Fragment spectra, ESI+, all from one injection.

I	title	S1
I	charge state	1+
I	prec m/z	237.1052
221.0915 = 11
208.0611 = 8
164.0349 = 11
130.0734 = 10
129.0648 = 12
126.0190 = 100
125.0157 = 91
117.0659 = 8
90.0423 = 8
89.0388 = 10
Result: Composition C12H17N2OS+; not identified further. A better scan would help confirm this. Much of the strong signal is not assigned to this ion. RT 303 s. Collision energy 53.

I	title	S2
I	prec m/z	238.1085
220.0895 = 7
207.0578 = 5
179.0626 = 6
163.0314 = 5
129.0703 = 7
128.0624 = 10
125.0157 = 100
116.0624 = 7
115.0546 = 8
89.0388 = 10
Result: Composition C12H17N2OS+; not identified further. The selected precursor is its M+1 isotope peak. The spectrum may be mixed. RT 307 s. Collision energy 53.

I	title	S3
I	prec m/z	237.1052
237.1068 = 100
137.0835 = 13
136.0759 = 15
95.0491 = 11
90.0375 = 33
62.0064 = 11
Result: [M+H]+ of C12H16N2OS; a weak lead is 4-(5,6-dihydro-4H-1,3-thiazin-2-ylamino)-3,5-dimethylphenol, Cc1cc(O)cc(C)c1NC1=NCCCS1 or something close to it. RT 316 s. Collision energy 53.
Chance of each structure for C12H16N2OS [M+H]+: 0.42 4-(5,6-dihydro-4H-1,3-thiazin-2-ylamino)-3,5-dimethylphenol, Cc1cc(O)cc(C)c1NC1=NCCCS1; 0.09 3-(5,6-dihydro-4H-1,3-thiazin-2-ylamino)-2,4-dimethylphenol, Cc1ccc(O)c(C)c1NC1=NCCCS1; 0.03 Cc1cccc(CO)c1NC1=NCCCS1 (in silico); 0.46 none of these
Peak assignments: 237.1068: precursor; 137.0835: C8H11NO+•; 136.0759: C8H10NO+; 95.0491: C6H7O+; 90.0375: C3H8NS+; 62.0064: CH4NS+

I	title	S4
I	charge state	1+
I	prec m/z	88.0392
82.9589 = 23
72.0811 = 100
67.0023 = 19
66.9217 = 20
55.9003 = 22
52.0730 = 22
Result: Ion formula probably C3H6NO2+. Much of the strong signal is not assigned to this ion. RT 316 s. Collision energy 53.

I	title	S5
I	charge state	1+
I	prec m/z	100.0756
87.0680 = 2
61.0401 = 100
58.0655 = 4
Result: Ion formula probably C5H10NO+. A better scan would help confirm this. Much of the strong signal is not assigned to this ion. RT 320 s. Collision energy 53.

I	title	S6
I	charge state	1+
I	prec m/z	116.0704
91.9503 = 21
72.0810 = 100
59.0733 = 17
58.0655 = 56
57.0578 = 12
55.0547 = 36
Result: Likely formula C5H9NO2 ([M+H]+, ion C5H10NO2+). RT 337 s. Collision energy 53.
Peak assignments: 72.0810: C4H10N+ (CO2 lost); 58.0655: C3H8N+ (C2H2O2 lost); 55.0547: C4H7+ (CH3NO2 lost)

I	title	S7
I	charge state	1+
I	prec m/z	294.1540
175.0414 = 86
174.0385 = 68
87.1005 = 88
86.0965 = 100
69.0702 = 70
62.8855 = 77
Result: Ion formula probably C12H24NO7+. A better scan would help confirm this. Much of the strong signal is not assigned to this ion. RT 337 s. Collision energy 53.

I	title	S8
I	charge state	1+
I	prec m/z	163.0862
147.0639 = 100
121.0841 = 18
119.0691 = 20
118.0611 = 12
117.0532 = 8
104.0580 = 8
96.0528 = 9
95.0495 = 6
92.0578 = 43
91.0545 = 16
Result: Reads as siloxane background ion. RT 340 s. Collision energy 53.

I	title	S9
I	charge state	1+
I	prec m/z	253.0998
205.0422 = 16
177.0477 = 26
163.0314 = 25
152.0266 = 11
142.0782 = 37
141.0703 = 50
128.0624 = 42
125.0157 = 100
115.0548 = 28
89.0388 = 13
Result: Likely formula C12H16N2O2S ([M+H]+, ion C12H17N2O2S+). Likely class: Benzene and substituted derivatives. A better scan would help confirm this. RT 341 s. Collision energy 53.
Peak assignments: 177.0477: C9H9N2S+ (C3H8O2 lost); 142.0782: C11H10+•; 141.0703: C11H9+; 128.0624: C10H8+•; 115.0548: C9H7+; 89.0388: C7H5+

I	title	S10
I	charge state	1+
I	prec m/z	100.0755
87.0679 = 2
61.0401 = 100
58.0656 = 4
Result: Composition C5H10NO+; not identified further. Much of the strong signal is not assigned to this ion. RT 343 s. Collision energy 53.

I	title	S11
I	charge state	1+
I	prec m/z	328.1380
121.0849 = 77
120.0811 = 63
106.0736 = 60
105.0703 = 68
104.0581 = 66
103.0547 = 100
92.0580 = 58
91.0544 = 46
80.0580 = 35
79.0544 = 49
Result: Ion formula probably C15H22NO7+. RT 347 s. Collision energy 53.
Peak assignments: 120.0811: C8H10N+; 105.0703: C8H9+; 103.0547: C8H7+; 91.0544: C7H7+; 79.0544: C6H7+

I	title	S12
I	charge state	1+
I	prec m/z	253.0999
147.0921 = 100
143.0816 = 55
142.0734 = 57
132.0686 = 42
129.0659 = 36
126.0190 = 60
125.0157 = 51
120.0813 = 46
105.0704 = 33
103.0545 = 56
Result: Likely formula C12H16N2O2S ([M+H]+, ion C12H17N2O2S+). Likely class: Benzene and substituted derivatives. A better scan would help confirm this. RT 350 s. Collision energy 53.
Peak assignments: 147.0921: C9H11N2+; 143.0816: C6H11N2O2+; 132.0686: C8H8N2+•; 129.0659: C5H9N2O2+; 120.0813: C8H10N+; 105.0704: C8H9+; 103.0545: C8H7+

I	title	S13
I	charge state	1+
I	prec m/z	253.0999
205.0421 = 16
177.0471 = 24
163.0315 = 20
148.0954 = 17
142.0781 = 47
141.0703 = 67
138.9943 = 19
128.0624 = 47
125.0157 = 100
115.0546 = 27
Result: Likely formula C12H16N2O2S ([M+H]+, ion C12H17N2O2S+). Likely class: Benzene and substituted derivatives. A better scan would help confirm this. RT 350 s. Collision energy 53.
Peak assignments: 142.0781: C11H10+•; 141.0703: C11H9+; 128.0624: C10H8+•; 115.0546: C9H7+

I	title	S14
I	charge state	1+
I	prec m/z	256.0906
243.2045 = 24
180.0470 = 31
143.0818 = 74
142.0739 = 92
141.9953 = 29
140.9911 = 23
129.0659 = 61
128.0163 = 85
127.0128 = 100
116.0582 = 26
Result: Ion formula probably C13H17ClNO2+. The selected precursor is its M+2 isotope peak. RT 354 s. Collision energy 53.

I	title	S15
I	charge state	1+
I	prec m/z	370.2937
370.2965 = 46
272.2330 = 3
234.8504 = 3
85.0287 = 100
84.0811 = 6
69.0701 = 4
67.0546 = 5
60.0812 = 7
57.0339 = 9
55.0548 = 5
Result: Likely formula C21H40NO4 ([M]+, ion C21H40NO4+). Likely class: Fatty Acyls. RT 357 s. Collision energy 53.
Peak assignments: 370.2965: precursor; 85.0287: C4H5O2+; 84.0811: C5H10N+; 69.0701: C5H9+; 67.0546: C5H7+; 60.0812: C3H10N+; 57.0339: C3H5O+; 55.0548: C4H7+

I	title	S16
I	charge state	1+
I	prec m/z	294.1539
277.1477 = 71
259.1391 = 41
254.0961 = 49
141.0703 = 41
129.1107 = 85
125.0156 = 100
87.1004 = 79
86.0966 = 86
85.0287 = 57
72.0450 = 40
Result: Likely formula C12H23NO7 ([M+H]+, ion C12H24NO7+). RT 360 s. Collision energy 53.

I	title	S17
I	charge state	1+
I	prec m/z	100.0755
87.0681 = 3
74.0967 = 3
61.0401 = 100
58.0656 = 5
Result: Ion formula probably C5H10NO+. A better scan would help confirm this. Much of the strong signal is not assigned to this ion. RT 367 s. Collision energy 53.

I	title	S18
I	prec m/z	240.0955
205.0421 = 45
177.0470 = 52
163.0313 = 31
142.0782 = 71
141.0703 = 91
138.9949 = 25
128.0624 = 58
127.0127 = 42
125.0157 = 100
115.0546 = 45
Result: [M+H]+ of C13H16ClNO, probably Ketamine, CNC1(c2ccccc2Cl)CCCCC1=O. The selected precursor is its M+2 isotope peak. The spectrum may be mixed. RT 370 s. Collision energy 53.

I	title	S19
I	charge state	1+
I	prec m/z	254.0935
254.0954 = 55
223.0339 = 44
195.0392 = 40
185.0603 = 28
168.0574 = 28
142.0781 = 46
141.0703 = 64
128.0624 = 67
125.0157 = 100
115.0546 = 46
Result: [M+H]+ of C13H16ClNO2; a weak lead is Cyclohexanone, 2-(2-chlorophenyl)-6-hydroxy-2-(methylamino), CNC1(c2ccccc2Cl)CCCC(O)C1=O or something close to it. RT 373 s. Collision energy 53.
Chance of each structure for C13H16ClNO2 [M+H]+: 0.35 Cyclohexanone, 2-(2-chlorophenyl)-6-hydroxy-2-(methylamino), CNC1(c2ccccc2Cl)CCCC(O)C1=O; 0.13 CNC1(c2ccccc2Cl)CCC(O)CC1=O; 0.06 4-Hydroxyketamine, CNC1(c2ccccc2Cl)CC(O)CCC1=O; 0.46 none of these
Peak assignments: 254.0954: precursor; 185.0603: C9H12ClNO+•; 168.0574: C9H11ClN+ (C4H6O2 lost); 142.0781: C11H10+•; 141.0703: C11H9+; 128.0624: C10H8+•; 125.0157: C7H6Cl+; 115.0546: C9H7+

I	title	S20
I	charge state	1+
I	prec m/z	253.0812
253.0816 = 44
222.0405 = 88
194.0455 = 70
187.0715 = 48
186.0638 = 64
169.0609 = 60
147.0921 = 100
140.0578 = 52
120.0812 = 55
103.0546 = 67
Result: Ion formula probably C13H15ClNO2+. The selected precursor is its M+1 isotope peak. RT 377 s. Collision energy 53.

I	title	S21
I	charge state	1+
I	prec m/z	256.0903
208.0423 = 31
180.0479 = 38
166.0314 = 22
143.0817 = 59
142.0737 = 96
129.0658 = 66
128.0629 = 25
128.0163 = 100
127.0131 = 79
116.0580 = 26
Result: Ion formula probably C13H17ClNO2+. The selected precursor is its M+2 isotope peak. RT 377 s. Collision energy 53.

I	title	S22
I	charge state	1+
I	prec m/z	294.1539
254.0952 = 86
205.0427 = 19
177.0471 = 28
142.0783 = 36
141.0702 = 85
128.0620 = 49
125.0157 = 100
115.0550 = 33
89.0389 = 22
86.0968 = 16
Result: Ion formula probably C12H24NO7+. A better scan would help confirm this. Much of the strong signal is not assigned to this ion. RT 384 s. Collision energy 53.

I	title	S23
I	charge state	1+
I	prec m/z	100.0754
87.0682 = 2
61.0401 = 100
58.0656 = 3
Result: Ion formula probably C5H10NO+. Much of the strong signal is not assigned to this ion. RT 407 s. Collision energy 53.

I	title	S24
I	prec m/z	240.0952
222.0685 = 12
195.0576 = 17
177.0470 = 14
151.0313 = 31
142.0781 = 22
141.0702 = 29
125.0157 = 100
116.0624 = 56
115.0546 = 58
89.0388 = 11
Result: [M+H]+ of C13H16ClNO; best candidate, uncertain: Ketamine, CNC1(c2ccccc2Cl)CCCCC1=O. The selected precursor is its M+2 isotope peak. The spectrum may be mixed. RT 413 s. Collision energy 53.

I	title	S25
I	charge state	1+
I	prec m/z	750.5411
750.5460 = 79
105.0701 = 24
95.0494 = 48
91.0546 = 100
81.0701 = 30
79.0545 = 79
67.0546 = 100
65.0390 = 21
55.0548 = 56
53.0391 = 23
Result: Ion formula probably C43H77NO7P+. RT 413 s. Collision energy 53.
Peak assignments: 750.5460: precursor; 105.0701: C8H9+; 95.0494: C6H7O+; 91.0546: C7H7+; 81.0701: C6H9+; 79.0545: C6H7+; 67.0546: C5H7+; 65.0390: C5H5+; 55.0548: C4H7+; 53.0391: C4H5+

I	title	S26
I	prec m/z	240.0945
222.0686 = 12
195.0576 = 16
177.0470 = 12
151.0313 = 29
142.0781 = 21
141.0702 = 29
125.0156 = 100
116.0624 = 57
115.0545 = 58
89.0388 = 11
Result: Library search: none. No confident formula. The spectrum may be mixed. RT 416 s. Collision energy 53.

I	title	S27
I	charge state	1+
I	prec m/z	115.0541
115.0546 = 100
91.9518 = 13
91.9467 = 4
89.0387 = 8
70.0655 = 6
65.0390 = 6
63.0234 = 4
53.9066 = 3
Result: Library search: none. No confident formula. RT 416 s. Collision energy 53.

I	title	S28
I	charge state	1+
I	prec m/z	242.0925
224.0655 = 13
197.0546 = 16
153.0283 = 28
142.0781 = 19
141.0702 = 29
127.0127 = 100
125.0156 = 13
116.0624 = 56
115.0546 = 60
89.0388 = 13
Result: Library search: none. No confident formula. The spectrum may be mixed. RT 420 s. Collision energy 53.

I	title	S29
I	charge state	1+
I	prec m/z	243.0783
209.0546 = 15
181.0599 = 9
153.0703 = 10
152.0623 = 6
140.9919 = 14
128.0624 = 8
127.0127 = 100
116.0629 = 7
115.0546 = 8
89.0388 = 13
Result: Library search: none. No confident formula. RT 423 s. Collision energy 53.

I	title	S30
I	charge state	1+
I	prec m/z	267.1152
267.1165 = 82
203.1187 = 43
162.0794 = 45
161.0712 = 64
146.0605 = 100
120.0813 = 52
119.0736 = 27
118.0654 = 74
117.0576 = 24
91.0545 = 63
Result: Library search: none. Candidate ion formulas, none certain: C13H19N2O2S+ (score 0.71, explains 93%). If right, neutral C13H18N2O2S, [M+H]+. Assuming C13H19N2O2S+: assigned ions: 203.1187 C12H15N2O+, 161.0712 C9H9N2O+, 146.0605 C9H8NO+, 120.0813 C8H10N+, 118.0654 C8H8N+, 91.0545 C7H7+. RT 427 s. Collision energy 53.

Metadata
Organism: Rattus norvegicus
MS platform: Thermo Q Exactive Orbitrap
Health: control (group housed)
Material: serum
Treatment: vehicle (saline)
Time: 3 weeks treatment
Sample: chromatography: HILIC; SeQuant ZIC-HILIC (150 x 2.1mm,5um); group: Control
Title: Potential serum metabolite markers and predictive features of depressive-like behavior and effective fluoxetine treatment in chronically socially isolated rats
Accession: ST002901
